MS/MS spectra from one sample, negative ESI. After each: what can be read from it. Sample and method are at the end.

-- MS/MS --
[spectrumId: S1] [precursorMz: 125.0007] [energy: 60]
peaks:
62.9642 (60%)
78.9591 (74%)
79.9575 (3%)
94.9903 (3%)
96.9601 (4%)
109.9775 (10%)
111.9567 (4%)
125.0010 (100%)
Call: [M-H]- of C2H7O4P; best candidate, uncertain: Dimethyl phosphate, COP(=O)(O)OC. (p = 0.53). Observed at 13.3 min.
Ranked candidates for C2H7O4P [M-H]-: Dimethyl phosphate, COP(=O)(O)OC (0.53) | none of these (0.47)
Peak formulas, by exact mass: 125.0010 = precursor | 94.9903 = CH4O3P- loss of CH2O | 78.9591 = O3P- loss of C2H6O

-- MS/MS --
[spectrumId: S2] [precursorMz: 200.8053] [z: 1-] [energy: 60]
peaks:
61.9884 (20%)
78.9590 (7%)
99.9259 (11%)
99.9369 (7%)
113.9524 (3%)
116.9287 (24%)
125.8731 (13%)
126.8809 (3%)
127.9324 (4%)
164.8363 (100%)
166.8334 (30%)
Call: Likely inorganic or metal-containing ion. (p = 0.80). Observed at 13.3 min.

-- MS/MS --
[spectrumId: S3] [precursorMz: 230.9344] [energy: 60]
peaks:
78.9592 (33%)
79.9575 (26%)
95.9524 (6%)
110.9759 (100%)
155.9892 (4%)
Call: Likely inorganic or metal-containing ion. (p = 0.80). Observed at 13.3 min.

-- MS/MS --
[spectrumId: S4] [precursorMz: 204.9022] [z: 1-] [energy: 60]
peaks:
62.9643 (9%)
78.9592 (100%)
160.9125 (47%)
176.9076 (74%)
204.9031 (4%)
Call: Likely inorganic or metal-containing ion. (p = 0.80). Observed at 13.4 min.

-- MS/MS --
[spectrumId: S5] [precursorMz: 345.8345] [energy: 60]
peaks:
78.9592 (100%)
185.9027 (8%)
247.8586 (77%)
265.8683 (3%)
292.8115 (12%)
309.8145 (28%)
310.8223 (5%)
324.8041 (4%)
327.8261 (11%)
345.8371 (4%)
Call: Likely inorganic or metal-containing ion. (p = 0.80). Observed at 13.4 min.

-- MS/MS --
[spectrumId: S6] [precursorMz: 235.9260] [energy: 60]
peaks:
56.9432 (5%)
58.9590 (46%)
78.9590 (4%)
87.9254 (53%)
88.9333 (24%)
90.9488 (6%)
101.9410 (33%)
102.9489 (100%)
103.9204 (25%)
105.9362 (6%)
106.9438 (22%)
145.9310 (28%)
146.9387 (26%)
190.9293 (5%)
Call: Likely inorganic or metal-containing ion. (p = 0.80). Observed at 13.5 min.

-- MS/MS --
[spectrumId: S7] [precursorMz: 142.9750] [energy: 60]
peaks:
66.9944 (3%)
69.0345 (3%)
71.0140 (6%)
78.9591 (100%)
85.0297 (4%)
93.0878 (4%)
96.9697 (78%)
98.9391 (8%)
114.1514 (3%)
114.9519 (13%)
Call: Ion formula probably CH4O6P-. (p = 0.87). Observed at 13.5 min.
Peak formulas, by exact mass: 96.9697 = H2O4P- loss of CH2O2 | 78.9591 = O3P- loss of CH2O2 + H2O

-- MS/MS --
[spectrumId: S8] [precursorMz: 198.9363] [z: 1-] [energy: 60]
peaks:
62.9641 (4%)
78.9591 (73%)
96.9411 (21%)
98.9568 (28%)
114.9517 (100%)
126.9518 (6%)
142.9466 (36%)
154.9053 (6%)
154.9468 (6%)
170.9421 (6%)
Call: Likely inorganic or metal-containing ion. (p = 0.80). Observed at 13.5 min.

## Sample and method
Acquired on: Thermo Q Exactive Orbitrap
Sample: material: salicylic acid, abscisic acid, jasmonic acid, hydroxytyrosol mix; method: negative mode; run type: standard; chromatography: Reversed phase; ACQUITY UPLC BEH C18 (100 x 2.1mm,1.7um)
Study: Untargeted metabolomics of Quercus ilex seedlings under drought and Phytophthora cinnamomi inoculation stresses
